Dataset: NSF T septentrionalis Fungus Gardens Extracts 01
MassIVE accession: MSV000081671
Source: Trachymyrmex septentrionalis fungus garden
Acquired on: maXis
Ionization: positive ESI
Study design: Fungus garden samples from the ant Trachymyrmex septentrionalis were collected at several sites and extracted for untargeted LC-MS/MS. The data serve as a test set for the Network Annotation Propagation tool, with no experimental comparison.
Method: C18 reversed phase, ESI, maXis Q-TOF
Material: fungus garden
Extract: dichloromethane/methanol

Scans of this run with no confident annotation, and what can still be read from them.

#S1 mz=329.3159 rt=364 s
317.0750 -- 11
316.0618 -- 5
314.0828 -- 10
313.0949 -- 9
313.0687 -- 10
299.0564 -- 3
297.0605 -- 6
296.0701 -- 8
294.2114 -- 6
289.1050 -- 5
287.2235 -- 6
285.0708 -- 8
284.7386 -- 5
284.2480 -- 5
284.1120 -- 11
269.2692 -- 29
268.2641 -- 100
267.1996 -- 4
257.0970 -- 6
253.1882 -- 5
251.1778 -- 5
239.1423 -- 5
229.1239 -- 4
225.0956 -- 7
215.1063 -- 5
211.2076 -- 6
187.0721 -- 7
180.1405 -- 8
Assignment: Best ion formula, uncertain: C19H41N2O2+. Estimated probability 0.84.
Peak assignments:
  268.2641 C17H34NO+ (C2H7NO lost)
Possible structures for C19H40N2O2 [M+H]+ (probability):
  13% N,N-dimethyl-3-(tetradecanoylamino)propan-1-amine oxide, CCCCCCCCCCCCCC(=O)NCCC[N+](C)(C)[O-]
  87% something else

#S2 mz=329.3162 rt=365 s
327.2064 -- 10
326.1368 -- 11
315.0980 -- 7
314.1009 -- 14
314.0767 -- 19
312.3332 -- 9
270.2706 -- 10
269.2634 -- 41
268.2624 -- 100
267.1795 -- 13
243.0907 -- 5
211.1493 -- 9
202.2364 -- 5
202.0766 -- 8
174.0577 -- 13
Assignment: Ion formula C19H41N2O2+; adduct and structure open. This scan alone may not settle the call.

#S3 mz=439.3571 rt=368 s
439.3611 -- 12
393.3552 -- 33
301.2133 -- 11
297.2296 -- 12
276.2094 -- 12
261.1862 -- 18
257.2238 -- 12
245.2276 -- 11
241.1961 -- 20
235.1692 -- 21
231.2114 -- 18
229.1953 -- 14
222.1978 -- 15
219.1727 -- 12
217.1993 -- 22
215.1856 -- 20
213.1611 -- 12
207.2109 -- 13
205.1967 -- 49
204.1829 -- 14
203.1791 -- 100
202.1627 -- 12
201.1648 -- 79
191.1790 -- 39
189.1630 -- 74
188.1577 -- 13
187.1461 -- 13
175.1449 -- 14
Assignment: Ion formula C30H47O2+; adduct and structure open. This scan alone may not settle the call.

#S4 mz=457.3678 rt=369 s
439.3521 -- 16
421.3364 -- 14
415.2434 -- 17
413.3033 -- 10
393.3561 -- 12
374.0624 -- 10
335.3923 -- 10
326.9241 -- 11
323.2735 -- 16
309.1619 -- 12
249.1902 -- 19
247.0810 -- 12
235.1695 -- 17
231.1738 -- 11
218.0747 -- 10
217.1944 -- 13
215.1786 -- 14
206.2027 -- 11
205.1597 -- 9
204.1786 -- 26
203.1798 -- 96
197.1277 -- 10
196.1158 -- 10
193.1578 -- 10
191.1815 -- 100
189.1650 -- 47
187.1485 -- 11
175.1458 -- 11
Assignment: Ion formula C30H49O3+; adduct and structure open.

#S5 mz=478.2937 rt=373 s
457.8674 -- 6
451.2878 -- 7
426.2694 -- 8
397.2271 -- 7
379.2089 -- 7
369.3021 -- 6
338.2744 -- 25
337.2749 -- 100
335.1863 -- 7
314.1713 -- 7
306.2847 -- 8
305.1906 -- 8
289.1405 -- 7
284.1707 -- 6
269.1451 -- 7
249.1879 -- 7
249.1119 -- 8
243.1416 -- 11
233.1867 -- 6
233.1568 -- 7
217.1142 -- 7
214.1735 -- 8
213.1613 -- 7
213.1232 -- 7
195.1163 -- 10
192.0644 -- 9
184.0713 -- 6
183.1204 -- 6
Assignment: Best ion formula, uncertain: C23H45NO7P+. Estimated probability 0.79.
Peak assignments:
  337.2749 C21H37O3+ (C2H8NO4P lost)
  314.1713 C12H29NO6P+ (C11H16O lost)
  289.1405 C10H26O7P+ (C13H19N lost)
  249.1119 C14H17O4+
  195.1163 C15H15+
  192.0644 C10H10NO3+

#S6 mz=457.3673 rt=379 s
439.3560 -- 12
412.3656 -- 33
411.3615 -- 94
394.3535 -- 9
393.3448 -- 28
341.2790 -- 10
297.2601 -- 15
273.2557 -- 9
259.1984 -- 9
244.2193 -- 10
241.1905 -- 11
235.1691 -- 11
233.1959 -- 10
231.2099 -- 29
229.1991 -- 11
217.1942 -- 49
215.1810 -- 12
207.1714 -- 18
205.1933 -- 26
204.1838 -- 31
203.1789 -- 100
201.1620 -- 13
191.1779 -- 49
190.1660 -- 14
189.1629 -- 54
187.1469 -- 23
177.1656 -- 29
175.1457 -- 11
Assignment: Ion formula C30H49O3+; adduct and structure open. This scan alone may not settle the call. Estimated probability 0.96.
Peak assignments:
  439.3560 C30H47O2+ (H2O lost)
  411.3615 C29H47O+ (CH2O2 lost)
  244.2193 C18H28+•
  235.1691 C15H23O2+
  231.2099 C17H27+
  217.1942 C16H25+
  203.1789 C15H23+
  189.1629 C14H21+
Possible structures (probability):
  5% Katonic acid, CC1(C(=O)O)CCC2(C)CCC3(C)C(=CCC4C5(C)CCC(O)C(C)(C)C5CCC43C)C2C1 as [M+H]+
  5% Oleanolic acid, CC1(C)CCC2(C(=O)O)CCC3(C)C(=CCC4C5(C)CCC(O)C(C)(C)C5CCC43C)C2C1 as [M+H]+
  5% CC1CCC2(OC=O)CCC3(C)C(=CCC4C5(C)CCC(O)C(C)(C)C5CCC43C)C2C1C as [M+H]+
  4% CC(CO)C1CCC2(C(=O)O)CCC3(C)C(CCC4C5(C)CCC(O)C(C)(C)C5CCC43C)C12 as [M+H-H2O]+
  4% Betulinic Acid, C=C(C)C1CCC2(C(=O)O)CCC3(C)C(CCC4C5(C)CCC(O)C(C)(C)C5CCC43C)C12 as [M+H]+
  77% something else

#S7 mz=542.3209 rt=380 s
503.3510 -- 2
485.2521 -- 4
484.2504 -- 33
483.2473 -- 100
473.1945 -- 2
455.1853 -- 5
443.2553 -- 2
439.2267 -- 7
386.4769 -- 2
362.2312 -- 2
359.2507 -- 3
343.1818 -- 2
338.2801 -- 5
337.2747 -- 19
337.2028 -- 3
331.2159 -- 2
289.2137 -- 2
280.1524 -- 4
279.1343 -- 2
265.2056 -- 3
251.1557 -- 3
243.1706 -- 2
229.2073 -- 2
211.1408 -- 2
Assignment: C26H50NNaO7P+; most likely C26H50NO7P as [M+Na]+. No structure assigned. Class: Glycerophospholipids. Estimated probability 0.90.
Peak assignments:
  483.2473 C23H41NaO7P+ (C3H9N lost)
  337.2747 C21H37O3+
  280.1524 C13H23NNaO4+

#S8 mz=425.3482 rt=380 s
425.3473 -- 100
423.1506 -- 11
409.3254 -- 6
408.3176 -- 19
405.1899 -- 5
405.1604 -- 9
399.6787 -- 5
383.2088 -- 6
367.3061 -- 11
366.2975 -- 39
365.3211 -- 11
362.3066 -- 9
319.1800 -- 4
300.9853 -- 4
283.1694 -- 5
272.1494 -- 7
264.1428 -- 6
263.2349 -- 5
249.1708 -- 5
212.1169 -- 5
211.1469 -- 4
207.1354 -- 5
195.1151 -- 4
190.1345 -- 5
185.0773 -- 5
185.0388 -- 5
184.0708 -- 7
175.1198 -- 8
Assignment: Best ion formula, uncertain: C23H45N4O3+.

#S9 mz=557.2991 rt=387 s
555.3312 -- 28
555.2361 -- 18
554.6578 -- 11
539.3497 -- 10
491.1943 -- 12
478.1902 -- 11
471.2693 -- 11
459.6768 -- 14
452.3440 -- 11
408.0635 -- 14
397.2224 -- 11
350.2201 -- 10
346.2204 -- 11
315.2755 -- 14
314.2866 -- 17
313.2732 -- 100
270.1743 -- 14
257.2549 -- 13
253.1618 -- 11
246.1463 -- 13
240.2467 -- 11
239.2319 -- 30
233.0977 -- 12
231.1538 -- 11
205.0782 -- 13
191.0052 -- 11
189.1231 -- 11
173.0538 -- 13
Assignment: Best ion formula, uncertain: C25H49O11S+. This scan alone may not settle the call.

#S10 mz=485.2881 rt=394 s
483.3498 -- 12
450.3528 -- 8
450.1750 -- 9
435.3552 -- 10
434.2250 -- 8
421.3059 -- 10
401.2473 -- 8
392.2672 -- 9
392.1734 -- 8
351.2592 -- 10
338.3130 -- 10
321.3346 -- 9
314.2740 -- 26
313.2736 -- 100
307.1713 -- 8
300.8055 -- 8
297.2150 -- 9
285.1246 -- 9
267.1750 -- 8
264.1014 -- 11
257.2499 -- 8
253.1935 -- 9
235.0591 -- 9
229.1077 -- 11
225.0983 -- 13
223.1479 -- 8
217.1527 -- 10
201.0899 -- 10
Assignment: Tentatively the lipid LPG 16:0 (C22H45O9P, [M+H]+). Estimated probability 0.57.
Peak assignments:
  313.2736 C19H37O3+ (C3H9O6P lost)
  253.1935 C12H30O3P+
  229.1077 C11H17O5+
  223.1479 C17H19+
  201.0899 C13H13O2+

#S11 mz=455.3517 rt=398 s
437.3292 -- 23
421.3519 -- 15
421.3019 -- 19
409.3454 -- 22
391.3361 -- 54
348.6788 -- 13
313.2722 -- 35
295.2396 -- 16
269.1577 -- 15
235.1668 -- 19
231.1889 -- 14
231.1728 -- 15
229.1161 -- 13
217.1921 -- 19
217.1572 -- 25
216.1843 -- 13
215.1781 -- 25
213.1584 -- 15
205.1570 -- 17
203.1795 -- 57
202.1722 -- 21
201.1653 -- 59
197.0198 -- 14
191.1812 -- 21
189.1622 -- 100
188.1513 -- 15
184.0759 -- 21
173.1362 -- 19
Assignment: Ion formula C30H47O3+; adduct and structure open.

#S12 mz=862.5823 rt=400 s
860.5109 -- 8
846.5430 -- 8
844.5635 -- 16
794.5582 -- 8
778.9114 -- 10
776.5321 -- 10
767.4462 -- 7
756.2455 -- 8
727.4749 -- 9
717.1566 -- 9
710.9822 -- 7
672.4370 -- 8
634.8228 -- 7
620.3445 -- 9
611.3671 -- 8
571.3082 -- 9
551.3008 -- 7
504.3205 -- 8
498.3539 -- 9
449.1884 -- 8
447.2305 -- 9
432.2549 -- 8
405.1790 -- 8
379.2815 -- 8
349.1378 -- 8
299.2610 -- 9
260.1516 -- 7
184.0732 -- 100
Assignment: C45H85NO12P+; most likely C45H84NO12P as [M+H]+. No structure assigned. This scan alone may not settle the call. Estimated probability 0.74.
Peak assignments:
  727.4749 C36H72O12P+ (C9H13N lost)
  498.3539 C24H53NO7P+
  432.2549 C28H34NO3+
  184.0732 C5H15NO4P+

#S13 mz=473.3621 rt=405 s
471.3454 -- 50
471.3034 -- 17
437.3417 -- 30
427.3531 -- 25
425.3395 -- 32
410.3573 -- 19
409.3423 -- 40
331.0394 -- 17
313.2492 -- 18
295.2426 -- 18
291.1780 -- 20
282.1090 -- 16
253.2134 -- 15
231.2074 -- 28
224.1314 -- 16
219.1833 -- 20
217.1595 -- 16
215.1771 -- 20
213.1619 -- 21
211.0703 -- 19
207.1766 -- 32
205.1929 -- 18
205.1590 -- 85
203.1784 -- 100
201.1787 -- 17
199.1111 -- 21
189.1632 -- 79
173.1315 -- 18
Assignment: Ion formula C30H49O4+; adduct and structure open.

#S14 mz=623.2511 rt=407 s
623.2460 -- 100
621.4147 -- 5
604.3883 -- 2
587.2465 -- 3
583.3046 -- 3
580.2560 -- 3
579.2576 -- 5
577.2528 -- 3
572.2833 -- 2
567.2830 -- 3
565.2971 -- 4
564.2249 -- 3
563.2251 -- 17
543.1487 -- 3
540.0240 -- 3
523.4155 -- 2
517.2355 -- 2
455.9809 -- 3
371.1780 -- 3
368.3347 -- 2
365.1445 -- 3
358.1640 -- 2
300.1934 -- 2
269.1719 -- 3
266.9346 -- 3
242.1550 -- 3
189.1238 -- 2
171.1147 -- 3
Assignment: Ion formula C35H35N4O7+; adduct and structure open. This scan alone may not settle the call.

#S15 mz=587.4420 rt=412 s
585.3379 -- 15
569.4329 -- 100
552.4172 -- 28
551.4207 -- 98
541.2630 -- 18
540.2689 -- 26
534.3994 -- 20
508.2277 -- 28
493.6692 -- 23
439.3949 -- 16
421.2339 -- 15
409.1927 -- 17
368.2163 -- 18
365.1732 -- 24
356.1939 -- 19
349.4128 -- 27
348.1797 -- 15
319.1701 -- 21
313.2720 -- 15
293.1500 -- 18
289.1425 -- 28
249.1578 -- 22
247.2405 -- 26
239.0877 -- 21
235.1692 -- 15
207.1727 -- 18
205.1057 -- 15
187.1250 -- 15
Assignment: Mass differences fit H2O to 569.4329, 2 H2O to 551.4207.

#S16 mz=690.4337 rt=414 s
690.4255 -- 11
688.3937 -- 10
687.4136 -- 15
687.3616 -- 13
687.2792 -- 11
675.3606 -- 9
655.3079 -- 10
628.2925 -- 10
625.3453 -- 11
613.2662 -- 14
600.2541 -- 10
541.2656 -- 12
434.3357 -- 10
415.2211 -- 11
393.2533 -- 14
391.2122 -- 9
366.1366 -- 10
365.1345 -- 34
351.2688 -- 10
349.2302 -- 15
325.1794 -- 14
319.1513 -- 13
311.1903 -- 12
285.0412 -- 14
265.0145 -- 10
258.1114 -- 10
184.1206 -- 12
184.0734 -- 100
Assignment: Tentatively the lipid PS 29:2 (C35H64NO10P, [M+H]+). This scan alone may not settle the call. Estimated probability 0.69.
Peak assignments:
  690.4255 precursor
  393.2533 C23H38O3P+
  365.1345 C15H26O8P+
  351.2688 C25H35O+
  325.1794 C21H25O3+
  319.1513 C11H28O8P+
  258.1114 C15H16NO3+
  184.0734 C5H15NO4P+

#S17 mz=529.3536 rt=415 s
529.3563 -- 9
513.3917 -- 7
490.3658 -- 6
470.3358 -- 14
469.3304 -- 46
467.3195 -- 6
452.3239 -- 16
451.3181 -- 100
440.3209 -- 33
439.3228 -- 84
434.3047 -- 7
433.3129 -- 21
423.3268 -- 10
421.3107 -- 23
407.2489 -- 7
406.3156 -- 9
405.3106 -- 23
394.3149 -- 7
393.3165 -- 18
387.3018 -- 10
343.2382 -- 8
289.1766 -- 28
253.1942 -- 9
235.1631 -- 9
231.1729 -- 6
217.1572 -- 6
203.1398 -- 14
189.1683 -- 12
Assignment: Best ion formula, uncertain: C32H49O6+. This scan alone may not settle the call.

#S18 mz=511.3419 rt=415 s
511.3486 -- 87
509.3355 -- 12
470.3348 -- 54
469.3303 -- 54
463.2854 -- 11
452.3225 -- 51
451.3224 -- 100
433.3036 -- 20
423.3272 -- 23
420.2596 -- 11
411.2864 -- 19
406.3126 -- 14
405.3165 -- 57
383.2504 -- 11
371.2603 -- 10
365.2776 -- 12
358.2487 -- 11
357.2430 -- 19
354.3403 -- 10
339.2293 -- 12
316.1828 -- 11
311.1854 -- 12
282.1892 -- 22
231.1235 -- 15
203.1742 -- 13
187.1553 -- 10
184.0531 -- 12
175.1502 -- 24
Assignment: Mass differences fit C2H2O to 469.3303, C2H4O2 to 451.3224.

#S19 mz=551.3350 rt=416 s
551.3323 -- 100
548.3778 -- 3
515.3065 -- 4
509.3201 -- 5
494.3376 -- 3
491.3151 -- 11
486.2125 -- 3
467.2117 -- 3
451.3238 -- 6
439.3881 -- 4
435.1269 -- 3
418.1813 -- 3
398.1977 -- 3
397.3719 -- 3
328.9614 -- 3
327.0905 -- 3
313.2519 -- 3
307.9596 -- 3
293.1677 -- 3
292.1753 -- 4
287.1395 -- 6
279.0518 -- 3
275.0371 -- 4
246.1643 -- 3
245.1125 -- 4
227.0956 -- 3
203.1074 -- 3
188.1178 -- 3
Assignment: Best ion formula, uncertain: C32H48NaO6+. This scan alone may not settle the call.
